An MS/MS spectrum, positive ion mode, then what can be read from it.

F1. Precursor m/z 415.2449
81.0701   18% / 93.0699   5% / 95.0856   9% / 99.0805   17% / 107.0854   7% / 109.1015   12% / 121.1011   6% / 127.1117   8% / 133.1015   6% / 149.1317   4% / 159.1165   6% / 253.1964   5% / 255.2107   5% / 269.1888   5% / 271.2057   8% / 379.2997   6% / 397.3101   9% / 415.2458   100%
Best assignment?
Ion formula probably C23H36NaO5+. It comes off at 4.2 min.
Assigned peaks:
81.0701 C6H9+
93.0699 C7H9+
95.0856 C7H11+
99.0805 C6H11O+
107.0854 C8H11+
109.1015 C8H13+
121.1011 C9H13+
127.1117 C8H15O+
133.1015 C10H13+
149.1317 C11H17+
159.1165 C12H15+
253.1964 C19H25+
255.2107 C19H27+
269.1888 C17H26NaO+
271.2057 C19H27O+
415.2458 precursor
